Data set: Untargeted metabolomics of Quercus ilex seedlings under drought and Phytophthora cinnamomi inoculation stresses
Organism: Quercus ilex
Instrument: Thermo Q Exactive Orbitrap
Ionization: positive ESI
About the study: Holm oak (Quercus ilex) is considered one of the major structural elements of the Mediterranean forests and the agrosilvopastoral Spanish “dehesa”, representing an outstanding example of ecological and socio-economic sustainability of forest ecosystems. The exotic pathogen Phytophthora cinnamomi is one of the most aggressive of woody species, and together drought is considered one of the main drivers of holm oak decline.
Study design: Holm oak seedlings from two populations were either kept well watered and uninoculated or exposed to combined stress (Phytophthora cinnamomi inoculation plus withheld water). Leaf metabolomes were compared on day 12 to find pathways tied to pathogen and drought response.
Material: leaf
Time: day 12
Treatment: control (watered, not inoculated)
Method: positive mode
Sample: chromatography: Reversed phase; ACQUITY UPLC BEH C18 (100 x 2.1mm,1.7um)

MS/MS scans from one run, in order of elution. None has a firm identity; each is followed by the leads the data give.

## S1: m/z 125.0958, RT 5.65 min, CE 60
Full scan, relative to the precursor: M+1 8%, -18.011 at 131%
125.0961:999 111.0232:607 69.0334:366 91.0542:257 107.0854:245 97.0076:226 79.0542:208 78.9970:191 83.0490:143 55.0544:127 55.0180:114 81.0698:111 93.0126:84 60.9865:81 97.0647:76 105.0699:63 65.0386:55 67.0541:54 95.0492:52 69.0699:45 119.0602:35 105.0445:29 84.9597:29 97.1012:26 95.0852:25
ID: Composition C8H13O+; not identified further.
Assigned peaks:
  55.0180 C3H3O+ loss of C5H10
  55.0544 C4H7+ loss of C4H6O
  65.0386 C5H5+ loss of C3H8O
  67.0541 C5H7+ loss of C3H6O
  69.0334 C4H5O+ loss of C4H8
  69.0699 C5H9+ loss of C3H4O
  79.0542 C6H7+ loss of C2H6O
  81.0698 C6H9+ loss of C2H4O
  83.0490 C5H7O+ loss of C3H6
  91.0542 C7H7+ loss of CH6O
  95.0492 C6H7O+ loss of C2H6
  95.0852 C7H11+ loss of CH2O
  97.0647 C6H9O+ loss of C2H4
  97.1012 C7H13+ loss of CO
  107.0854 C8H11+ loss of H2O
  125.0961 precursor

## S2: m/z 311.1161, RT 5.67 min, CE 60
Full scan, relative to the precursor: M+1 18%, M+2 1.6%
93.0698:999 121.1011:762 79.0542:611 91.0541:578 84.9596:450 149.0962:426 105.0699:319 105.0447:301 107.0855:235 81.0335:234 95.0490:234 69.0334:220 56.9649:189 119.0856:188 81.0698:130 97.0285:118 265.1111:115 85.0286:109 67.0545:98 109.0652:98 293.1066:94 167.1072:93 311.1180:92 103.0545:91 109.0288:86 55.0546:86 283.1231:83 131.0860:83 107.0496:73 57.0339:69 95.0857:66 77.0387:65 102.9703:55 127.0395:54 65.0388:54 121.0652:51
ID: Neutral losses: CH2O2 to 265.1111. Low-mass fragments fit 149.0962 C10H13O+, 121.1011 C9H13+, 121.0652 C8H9O+, 119.0856 C9H11+, 107.0855 C8H11+, 105.0699 C8H9+, 105.0447 C6H5N2+, 103.0545 C8H7+, 97.0285 C5H5O2+, 95.0857 C7H11+, 95.0490 C6H7O+, 93.0698 C7H9+, 91.0541 C7H7+, 85.0286 C4H5O2+, 81.0698 C6H9+, 81.0335 C5H5O+, 79.0542 C6H7+, 77.0387 C6H5+, 69.0334 C4H5O+, 67.0545 C5H7+, 65.0388 C5H5+, 57.0339 C3H5O+, 55.0546 C4H7+. Commonly read as 91.0541 (benzyl or tropylium), though other structures fit.

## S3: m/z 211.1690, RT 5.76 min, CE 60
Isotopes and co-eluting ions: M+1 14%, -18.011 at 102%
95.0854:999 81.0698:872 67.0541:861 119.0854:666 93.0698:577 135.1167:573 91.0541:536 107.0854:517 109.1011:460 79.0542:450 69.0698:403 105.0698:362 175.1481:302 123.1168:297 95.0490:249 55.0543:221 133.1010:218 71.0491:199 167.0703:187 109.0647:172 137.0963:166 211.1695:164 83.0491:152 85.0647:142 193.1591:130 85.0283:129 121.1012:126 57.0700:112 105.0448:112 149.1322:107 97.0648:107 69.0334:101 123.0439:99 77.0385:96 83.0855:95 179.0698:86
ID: Probably FA 13:1;O, C13H24O3, as [M+H-H2O]+.
Assigned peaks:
  55.0543 C4H7+
  57.0700 C4H9+
  67.0541 C5H7+
  69.0334 C4H5O+
  69.0698 C5H9+
  71.0491 C4H7O+
  77.0385 C6H5+
  79.0542 C6H7+
  81.0698 C6H9+
  83.0491 C5H7O+
  83.0855 C6H11+
  85.0283 C4H5O2+
  85.0647 C5H9O+
  91.0541 C7H7+
  93.0698 C7H9+
  95.0490 C6H7O+
  95.0854 C7H11+
  97.0648 C6H9O+
  105.0698 C8H9+
  107.0854 C8H11+
  109.0647 C7H9O+
  109.1011 C8H13+
  121.1012 C9H13+ loss of C4H10O2
  123.1168 C9H15+ loss of C4H8O2
  133.1010 C10H13+ loss of C3H10O2
  135.1167 C10H15+ loss of C3H8O2
  137.0963 C9H13O+ loss of C4H10O
  149.1322 C11H17+ loss of C2H6O2
  175.1481 C13H19+ loss of 2 H2O
  193.1591 C13H21O+ loss of H2O
  211.1695 precursor

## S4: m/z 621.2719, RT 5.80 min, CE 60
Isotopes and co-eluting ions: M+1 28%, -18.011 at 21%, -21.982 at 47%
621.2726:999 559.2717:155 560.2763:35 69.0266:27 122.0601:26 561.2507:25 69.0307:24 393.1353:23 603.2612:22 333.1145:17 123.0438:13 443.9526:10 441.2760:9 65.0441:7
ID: Neutral losses: H2O to 603.2612, C2H4O2 to 561.2507. Low-mass fragments fit 123.0438 C7H7O2+, 122.0601 C7H8NO+.

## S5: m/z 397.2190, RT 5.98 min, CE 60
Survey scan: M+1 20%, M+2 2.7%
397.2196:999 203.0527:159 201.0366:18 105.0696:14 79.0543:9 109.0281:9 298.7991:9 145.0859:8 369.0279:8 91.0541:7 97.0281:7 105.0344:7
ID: Tentative composition C19H34NaO7+.
Assigned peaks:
  79.0543 C6H7+
  91.0541 C7H7+
  97.0281 C5H5O2+
  105.0696 C8H9+
  109.0281 C6H5O2+
  145.0859 C7H13O3+
  201.0366 C6H10NaO6+
  203.0527 C6H12NaO6+
  397.2196 precursor

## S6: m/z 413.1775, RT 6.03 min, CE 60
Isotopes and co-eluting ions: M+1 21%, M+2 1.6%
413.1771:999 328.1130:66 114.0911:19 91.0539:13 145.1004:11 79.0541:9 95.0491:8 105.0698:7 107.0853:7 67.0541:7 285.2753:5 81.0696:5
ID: Low-mass fragments fit 114.0911 C6H12NO+, 107.0853 C8H11+, 105.0698 C8H9+, 95.0491 C6H7O+, 91.0539 C7H7+, 81.0696 C6H9+, 79.0541 C6H7+, 67.0541 C5H7+. Commonly read as 91.0539 (benzyl or tropylium), though other structures fit.

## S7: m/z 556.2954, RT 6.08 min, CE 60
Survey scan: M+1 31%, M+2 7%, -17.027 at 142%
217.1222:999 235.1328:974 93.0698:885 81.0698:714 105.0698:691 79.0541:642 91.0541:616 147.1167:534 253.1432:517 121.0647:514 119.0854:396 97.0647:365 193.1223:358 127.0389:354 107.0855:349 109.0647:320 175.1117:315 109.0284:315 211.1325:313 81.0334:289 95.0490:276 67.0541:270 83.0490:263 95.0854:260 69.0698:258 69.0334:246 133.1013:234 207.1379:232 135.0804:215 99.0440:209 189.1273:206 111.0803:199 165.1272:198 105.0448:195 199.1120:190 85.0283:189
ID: Ion C24H46NO13+, likely [M+NH4]+ of C24H42O13; structure open. Another ion of the same compound would help confirm this.
Assigned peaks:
  67.0541 C5H7+
  69.0334 C4H5O+
  69.0698 C5H9+
  79.0541 C6H7+
  81.0334 C5H5O+
  81.0698 C6H9+
  83.0490 C5H7O+
  85.0283 C4H5O2+
  91.0541 C7H7+
  93.0698 C7H9+
  95.0490 C6H7O+
  95.0854 C7H11+
  97.0647 C6H9O+
  99.0440 C5H7O2+
  105.0698 C8H9+
  107.0855 C8H11+
  109.0284 C6H5O2+
  109.0647 C7H9O+
  111.0803 C7H11O+
  119.0854 C9H11+
  121.0647 C8H9O+
  127.0389 C6H7O3+
  133.1013 C10H13+
  135.0804 C9H11O+
  147.1167 C11H15+
  165.1272 C11H17O+
  175.1117 C12H15O+
  189.1273 C13H17O+
  193.1223 C12H17O2+
  199.1120 C14H15O+
  207.1379 C13H19O2+
  211.1325 C12H19O3+
  217.1222 C14H17O2+
  235.1328 C14H19O3+
  253.1432 C14H21O4+

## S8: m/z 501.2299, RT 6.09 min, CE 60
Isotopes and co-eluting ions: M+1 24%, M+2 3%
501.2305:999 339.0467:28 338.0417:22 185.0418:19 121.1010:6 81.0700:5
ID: Low-mass fragments fit 121.1010 C9H13+, 81.0700 C6H9+.
